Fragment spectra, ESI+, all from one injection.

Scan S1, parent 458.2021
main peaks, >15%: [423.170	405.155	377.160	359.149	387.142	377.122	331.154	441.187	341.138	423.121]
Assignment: Ion formula C21H32NO10+; adduct and structure open. Estimated probability 0.97. tR 4.0 min.
Fragment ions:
  331.154 C19H23O5+
  341.138 C20H21O5+
  359.149 C20H23O6+ (CH9NO4 lost)
  377.122 C19H21O8+ (C2H11NO2 lost)
  377.160 C20H25O7+ (CH7NO3 lost)
  405.155 C21H25O8+ (2 H2O + NH3 lost)

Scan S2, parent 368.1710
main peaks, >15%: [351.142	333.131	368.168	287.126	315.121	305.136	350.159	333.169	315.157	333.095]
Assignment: Neutral losses: H2O to 350.159. tR 4.0 min.

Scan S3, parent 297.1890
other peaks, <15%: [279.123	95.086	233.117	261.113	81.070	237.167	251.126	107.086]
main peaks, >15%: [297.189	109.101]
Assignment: Neutral losses: C2H4O2 to 237.167. Fragments with one fitting formula: 109.101 C8H13+, 107.086 C8H11+, 95.086 C7H11+, 81.070 C6H9+. tR 4.1 min.

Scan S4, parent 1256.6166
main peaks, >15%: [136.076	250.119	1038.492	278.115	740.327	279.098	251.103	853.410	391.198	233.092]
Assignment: Fragments with one fitting formula: 136.076 C8H10NO+. Possible markers: 136.076 (tyrosine immonium). tR 4.4 min.

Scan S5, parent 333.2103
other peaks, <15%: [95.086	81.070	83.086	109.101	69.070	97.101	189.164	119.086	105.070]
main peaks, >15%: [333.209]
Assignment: Tentative formulas, best first: C17H33O4S+ 0.63. Top candidate: [M+H]+ of C17H32O4S. Under C17H33O4S+: peaks explained: 189.164 C14H21+, 119.086 C9H11+, 109.101 C8H13+, 105.070 C8H9+, 97.101 C7H13+, 95.086 C7H11+, 83.086 C6H11+, 81.070 C6H9+, 69.070 C5H9+. tR 4.5 min.

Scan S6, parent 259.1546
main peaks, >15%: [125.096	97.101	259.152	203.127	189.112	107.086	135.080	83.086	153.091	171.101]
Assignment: Ion C13H23O5+, likely [M+H]+ of C13H22O5; structure open. Estimated probability 0.83. tR 4.6 min.
Fragment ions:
  83.086 C6H11+
  97.101 C7H13+
  107.086 C8H11+
  125.096 C8H13O+
  135.080 C9H11O+
  153.091 C9H13O2+
  171.101 C9H15O3+ (C4H8O2 lost)
  189.112 C9H17O4+ (C4H6O lost)
  203.127 C10H19O4+ (C3H4O lost)
  259.152 C13H23O5+ precursor
Candidates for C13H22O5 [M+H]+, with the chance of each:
  COC(=O)CCCCCCCC(=O)OCC1CO1 (in silico), p=0.05
  9-[(3-methyloxiran-2-yl)methoxy]-9-oxononanoic acid, CC1OC1COC(=O)CCCCCCCC(=O)O, p=0.04
  10-(oxiran-2-ylmethoxy)-10-oxodecanoic acid, O=C(O)CCCCCCCCC(=O)OCC1CO1, p=0.03
  not listed, p=0.88

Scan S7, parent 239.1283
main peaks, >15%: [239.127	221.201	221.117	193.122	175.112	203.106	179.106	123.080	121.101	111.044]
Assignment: Ion formula C13H19O4+; adduct and structure open. Estimated probability 1.00. tR 4.6 min.
Fragment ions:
  111.044 C6H7O2+
  175.112 C12H15O+ (CH2O2 + H2O lost)
  179.106 C11H15O2+ (C2H4O2 lost)
  193.122 C12H17O2+ (CH2O2 lost)
  203.106 C13H15O2+ (2 H2O lost)
  221.117 C13H17O3+ (H2O lost)
  239.127 C13H19O4+ precursor

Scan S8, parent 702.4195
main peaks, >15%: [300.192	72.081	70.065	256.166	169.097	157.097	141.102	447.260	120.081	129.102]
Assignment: Best ion formula, uncertain: C35H56N7O8+. Estimated probability 0.59. tR 4.6 min.
Fragment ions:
  70.065 C4H8N+
  72.081 C4H10N+
  120.081 C8H10N+
  129.102 C6H13N2O+
  141.102 C7H13N2O+
  157.097 C7H13N2O2+
  169.097 C8H13N2O2+
  256.166 C12H22N3O3+
  300.192 C14H26N3O4+
  447.260 C23H35N4O5+

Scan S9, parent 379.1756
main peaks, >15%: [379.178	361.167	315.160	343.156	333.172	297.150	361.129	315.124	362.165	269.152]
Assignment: Ion C20H27O7+, likely [M+H]+ of C20H26O7; structure open. Estimated probability 0.90. tR 4.7 min.
Fragment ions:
  297.150 C19H21O3+ (CH6O4 lost)
  315.124 C18H19O5+ (C2H8O2 lost)
  315.160 C19H23O4+ (CH2O2 + H2O lost)
  343.156 C20H23O5+ (2 H2O lost)
  379.178 C20H27O7+ precursor

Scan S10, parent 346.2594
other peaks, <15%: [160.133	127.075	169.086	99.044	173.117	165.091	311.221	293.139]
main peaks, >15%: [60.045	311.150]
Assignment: Best ion formula, uncertain: C18H36NO5+. Estimated probability 0.63. tR 4.7 min.
Fragment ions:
  60.045 C2H6NO+
  99.044 C5H7O2+
  127.075 C7H11O2+
  160.133 C8H18NO2+
  165.091 C10H13O2+
  169.086 C9H13O3+
  173.117 C9H17O3+
  311.221 C18H31O4+ (H2O + NH3 lost)

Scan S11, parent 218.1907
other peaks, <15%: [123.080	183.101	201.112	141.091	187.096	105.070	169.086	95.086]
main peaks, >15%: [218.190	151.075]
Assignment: Fragments with one fitting formula: 105.070 C8H9+, 95.086 C7H11+. tR 4.9 min.

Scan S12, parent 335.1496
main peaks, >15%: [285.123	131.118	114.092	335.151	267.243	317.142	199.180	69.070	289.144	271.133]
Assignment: Neutral losses: CH2O2 to 289.144, CH2O2 + H2O to 271.133. Fragments with one fitting formula: 131.118 C6H15N2O+, 114.092 C6H12NO+, 69.070 C5H9+. tR 5.0 min.

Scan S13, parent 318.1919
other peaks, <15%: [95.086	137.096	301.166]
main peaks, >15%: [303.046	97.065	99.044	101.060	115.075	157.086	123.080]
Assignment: Ion C15H28NO6+, likely [M+NH4]+ of C15H24O6; structure open. Estimated probability 0.86. tR 5.2 min.
Fragment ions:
  95.086 C7H11+
  97.065 C6H9O+
  99.044 C5H7O2+
  101.060 C5H9O2+
  115.075 C6H11O2+
  137.096 C9H13O+
  157.086 C8H13O3+
  301.166 C15H25O6+ (NH3 lost)

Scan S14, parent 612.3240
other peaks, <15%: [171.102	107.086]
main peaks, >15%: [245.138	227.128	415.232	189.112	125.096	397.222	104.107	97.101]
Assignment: Best ion formula, uncertain: C27H50NO14+. Estimated probability 0.51. tR 5.3 min.
Fragment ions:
  97.101 C7H13+
  107.086 C8H11+
  125.096 C8H13O+
  171.102 C9H15O3+
  189.112 C9H17O4+
  227.128 C12H19O4+
  245.138 C12H21O5+
  415.232 C21H35O8+

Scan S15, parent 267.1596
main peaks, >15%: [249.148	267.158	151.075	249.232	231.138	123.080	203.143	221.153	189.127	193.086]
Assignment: Ion C15H23O4+, likely [M+H]+ of C15H22O4; structure open. Estimated probability 0.76. tR 5.4 min.
Fragment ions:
  151.075 C9H11O2+
  189.127 C13H17O+ (C2H6O3 lost)
  193.086 C11H13O3+ (C4H10O lost)
  203.143 C14H19O+ (CH2O2 + H2O lost)
  221.153 C14H21O2+ (CH2O2 lost)
  231.138 C15H19O2+ (2 H2O lost)
  249.148 C15H21O3+ (H2O lost)
  267.158 C15H23O4+ precursor

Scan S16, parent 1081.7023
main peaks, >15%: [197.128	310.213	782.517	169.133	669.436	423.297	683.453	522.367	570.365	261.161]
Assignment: Not annotated. tR 5.8 min.

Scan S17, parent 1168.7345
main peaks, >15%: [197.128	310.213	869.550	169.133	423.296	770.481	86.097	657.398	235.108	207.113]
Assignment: Fragments with one fitting formula: 86.097 C5H12N+. Possible markers: 86.097 (leucine or isoleucine immonium). tR 5.8 min.

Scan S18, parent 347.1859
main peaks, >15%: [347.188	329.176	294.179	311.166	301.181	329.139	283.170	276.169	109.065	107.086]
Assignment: Neutral losses: 2 H2O to 311.166, CH2O2 to 301.181, CH2O2 + H2O to 283.170. Fragments with one fitting formula: 109.065 C7H9O+, 107.086 C8H11+. tR 5.9 min.

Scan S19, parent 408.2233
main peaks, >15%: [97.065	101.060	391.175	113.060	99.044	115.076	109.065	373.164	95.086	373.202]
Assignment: Best ion formula, uncertain: C18H34NO9+. Estimated probability 0.75. tR 6.1 min.
Fragment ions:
  95.086 C7H11+
  97.065 C6H9O+
  99.044 C5H7O2+
  101.060 C5H9O2+
  109.065 C7H9O+
  113.060 C6H9O2+
  115.076 C6H11O2+

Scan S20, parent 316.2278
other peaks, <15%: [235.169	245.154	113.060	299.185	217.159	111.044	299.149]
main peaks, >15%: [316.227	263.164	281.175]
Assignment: Best ion formula, uncertain: C20H30NO2+. Estimated probability 0.58. tR 6.3 min.
Fragment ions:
  111.044 C6H7O2+
  113.060 C6H9O2+
  217.159 C15H21O+ (C5H9NO lost)
  235.169 C15H23O2+ (C5H7N lost)
  245.154 C16H21O2+ (C4H9N lost)
  316.227 C20H30NO2+ precursor

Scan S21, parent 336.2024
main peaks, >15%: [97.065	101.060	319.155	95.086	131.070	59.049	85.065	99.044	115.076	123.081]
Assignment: Ion C15H30NO7+, likely [M+NH4]+ of C15H26O7; structure open. Estimated probability 0.82. tR 6.3 min.
Fragment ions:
  59.049 C3H7O+
  85.065 C5H9O+
  95.086 C7H11+
  97.065 C6H9O+
  99.044 C5H7O2+
  101.060 C5H9O2+
  115.076 C6H11O2+
  131.070 C6H11O3+

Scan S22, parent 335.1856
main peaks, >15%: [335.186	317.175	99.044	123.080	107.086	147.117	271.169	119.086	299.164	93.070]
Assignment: Best ion formula, uncertain: C19H27O5+. A better scan would help confirm this. Estimated probability 0.74. tR 6.4 min.
Fragment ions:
  93.070 C7H9+
  99.044 C5H7O2+
  107.086 C8H11+
  119.086 C9H11+
  147.117 C11H15+
  271.169 C18H23O2+ (CH2O2 + H2O lost)
  299.164 C19H23O3+ (2 H2O lost)
  317.175 C19H25O4+ (H2O lost)
  335.186 C19H27O5+ precursor

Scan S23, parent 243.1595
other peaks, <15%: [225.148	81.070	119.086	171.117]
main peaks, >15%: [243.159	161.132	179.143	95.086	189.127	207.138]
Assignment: Ion C13H23O4+, likely [M+H]+ of C13H22O4; structure open. Estimated probability 0.96. tR 6.4 min.
Fragment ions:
  81.070 C6H9+
  95.086 C7H11+
  119.086 C9H11+
  161.132 C12H17+ (CH6O4 lost)
  171.117 C13H15+ (H8O4 lost)
  179.143 C12H19O+ (CH2O2 + H2O lost)
  189.127 C13H17O+ (3 H2O lost)
  207.138 C13H19O2+ (2 H2O lost)
  225.148 C13H21O3+ (H2O lost)
  243.159 C13H23O4+ precursor

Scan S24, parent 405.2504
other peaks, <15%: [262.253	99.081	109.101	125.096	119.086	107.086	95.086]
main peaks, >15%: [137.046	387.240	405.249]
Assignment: Ion C21H33N4O4+, likely [M+H]+ of C21H32N4O4; structure open. Estimated probability 0.76. tR 6.5 min.
Fragment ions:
  99.081 C6H11O+
  109.101 C8H13+
  125.096 C8H13O+
  137.046 C5H5N4O+
  262.253 C18H32N+
  387.240 C21H31N4O3+ (H2O lost)
  405.249 C21H33N4O4+ precursor
Candidates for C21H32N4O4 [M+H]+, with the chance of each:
  O=C(O)CCCCCCCCCCCCCCC(=O)n1cnc2c(=O)[nH]cnc21 (in silico), p=0.07
  CCCCCCC(C(=O)CCCCCCCC(=O)O)n1cnc2c(=O)[nH]cnc21 (in silico), p=0.03
  not listed, p=0.90

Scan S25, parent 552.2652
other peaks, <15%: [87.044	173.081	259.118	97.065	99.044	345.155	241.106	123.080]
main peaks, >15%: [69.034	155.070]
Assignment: Likely CC(O)CC(=O)OC(C)CC(=O)OC(C)CC(=O)OC(C)CC(=O)OC(C)CC(=O)OC(C)CC(=O)O (C24H38O13, [M+NH4]+). Estimated probability 0.76. tR 6.6 min.
Fragment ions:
  69.034 C4H5O+
  87.044 C4H7O2+
  97.065 C6H9O+
  99.044 C5H7O2+
  155.070 C8H11O3+
  173.081 C8H13O4+
  259.118 C12H19O6+
  345.155 C16H25O8+
Candidates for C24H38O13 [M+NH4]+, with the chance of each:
  CC(O)CC(=O)OC(C)CC(=O)OC(C)CC(=O)OC(C)CC(=O)OC(C)CC(=O)OC(C)CC(=O)O, p=0.76
  not listed, p=0.24

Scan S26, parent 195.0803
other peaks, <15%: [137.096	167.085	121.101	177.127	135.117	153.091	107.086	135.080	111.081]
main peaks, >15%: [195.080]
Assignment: Best ion formula, uncertain: C14H11O+. tR 6.7 min.

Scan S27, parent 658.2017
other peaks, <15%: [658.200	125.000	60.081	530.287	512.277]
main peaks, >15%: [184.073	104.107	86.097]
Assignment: Fragments with one fitting formula: 104.107 C5H14NO+, 86.097 C5H12N+, 60.081 C3H10N+. Possible markers: 104.107 (choline). tR 6.7 min.

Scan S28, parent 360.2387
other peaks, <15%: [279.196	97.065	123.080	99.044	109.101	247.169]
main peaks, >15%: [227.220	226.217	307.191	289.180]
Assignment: Ion formula C18H34NO6+; adduct and structure open. Estimated probability 1.00. tR 6.8 min.
Fragment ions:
  97.065 C6H9O+
  99.044 C5H7O2+
  109.101 C8H13+
  226.217 C14H28NO+
  247.169 C16H23O2+
  279.196 C17H27O3+ (CH7NO3 lost)
  289.180 C18H25O3+ (H9NO3 lost)
  307.191 C18H27O4+ (2 H2O + NH3 lost)

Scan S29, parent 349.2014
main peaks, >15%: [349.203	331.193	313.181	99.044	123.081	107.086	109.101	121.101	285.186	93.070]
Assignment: Ion formula C20H29O5+; adduct and structure open. Estimated probability 0.99. tR 6.8 min.
Fragment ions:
  93.070 C7H9+
  99.044 C5H7O2+
  107.086 C8H11+
  109.101 C8H13+
  285.186 C19H25O2+ (CH2O2 + H2O lost)
  313.181 C20H25O3+ (2 H2O lost)
  349.203 C20H29O5+ precursor

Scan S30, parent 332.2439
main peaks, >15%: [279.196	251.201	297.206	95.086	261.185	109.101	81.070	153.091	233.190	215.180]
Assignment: Tentatively 5-oxoheptadecanedioic acid, O=C(O)CCCCCCCCCCCC(=O)CCCC(=O)O or a related isomer (C17H30O5, [M+NH4]+). Class: Fatty Acyls. Estimated probability 0.51. tR 7.0 min.
Fragment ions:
  81.070 C6H9+
  95.086 C7H11+
  109.101 C8H13+
  153.091 C9H13O2+
  215.180 C16H23+
  233.190 C16H25O+ (CH9NO4 lost)
  251.201 C16H27O2+ (CH7NO3 lost)
  261.185 C17H25O2+ (H9NO3 lost)
  279.196 C17H27O3+ (2 H2O + NH3 lost)
  297.206 C17H29O4+ (H2O + NH3 lost)
Candidates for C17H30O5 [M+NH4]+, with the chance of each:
  9-oxoheptadecanedioic acid, O=C(O)CCCCCCCC(=O)CCCCCCCC(=O)O, p=0.30
  5-oxoheptadecanedioic acid, O=C(O)CCCCCCCCCCCC(=O)CCCC(=O)O, p=0.04
  6-oxoheptadecanedioic acid, O=C(O)CCCCCCCCCCC(=O)CCCCC(=O)O, p=0.03
  not listed, p=0.63

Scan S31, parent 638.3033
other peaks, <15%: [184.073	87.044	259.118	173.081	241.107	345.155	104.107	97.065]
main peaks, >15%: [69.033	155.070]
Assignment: Likely CC(O)CC(=O)OC(C)CC(=O)OC(C)CC(=O)OC(C)CC(=O)OC(C)CC(=O)OC(C)CC(=O)OC(C)CC(=O)O (C28H44O15, [M+NH4]+). Class: Carboxylic acids and derivatives. Estimated probability 0.75. tR 7.2 min.
Fragment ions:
  69.033 C4H5O+
  87.044 C4H7O2+
  97.065 C6H9O+
  155.070 C8H11O3+
  173.081 C8H13O4+
  184.073 C9H12O4+•
  241.107 C12H17O5+
  259.118 C12H19O6+
  345.155 C16H25O8+
Candidates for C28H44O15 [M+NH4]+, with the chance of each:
  CC(O)CC(=O)OC(C)CC(=O)OC(C)CC(=O)OC(C)CC(=O)OC(C)CC(=O)OC(C)CC(=O)OC(C)CC(=O)O, p=0.75
  not listed, p=0.25

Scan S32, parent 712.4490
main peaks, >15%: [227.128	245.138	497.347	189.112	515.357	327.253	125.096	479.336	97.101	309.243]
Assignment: Fragments with one fitting formula: 125.096 C8H13O+, 97.101 C7H13+. tR 7.2 min.

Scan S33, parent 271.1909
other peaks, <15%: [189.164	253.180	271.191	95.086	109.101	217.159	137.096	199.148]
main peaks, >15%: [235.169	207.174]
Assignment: Ion C15H27O4+, likely [M+H]+ of C15H26O4; structure open. Estimated probability 0.83. tR 7.3 min.
Fragment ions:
  95.086 C7H11+
  109.101 C8H13+
  137.096 C9H13O+
  189.164 C14H21+ (CH6O4 lost)
  199.148 C15H19+ (H8O4 lost)
  207.174 C14H23O+ (CH2O2 + H2O lost)
  217.159 C15H21O+ (3 H2O lost)
  235.169 C15H23O2+ (2 H2O lost)
  253.180 C15H25O3+ (H2O lost)
  271.191 C15H27O4+ precursor

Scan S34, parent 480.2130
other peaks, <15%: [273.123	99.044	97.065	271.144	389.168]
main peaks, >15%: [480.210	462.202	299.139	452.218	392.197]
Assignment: Neutral losses: H2O to 462.202, CO to 452.218. Tentative formulas, best first: C26H30N3O6+ 0.77. Top candidate: [M+H]+ of C26H29N3O6. Under C26H30N3O6+: fragment formulas: 462.202 C26H28N3O5+, 452.218 C25H30N3O5+, 392.197 C23H26N3O3+, 299.139 C17H19N2O3+, 273.123 C15H17N2O3+, 271.144 C16H19N2O2+, 99.044 C5H7O2+, 97.065 C6H9O+. tR 7.4 min.

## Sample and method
Source given for the study: environmental samples
MS platform: Q Exactive
Material: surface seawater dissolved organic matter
Method: positive mode, MS2 DDA, Q Exactive
Setting: pier surface seawater
Extract: solid phase extraction (PPL)
Title: DOM Inter-Lab LC-MS/MS study - SIO DOM sample
Tags: DOM, LC-MS/MS, Inter-Lab comparison
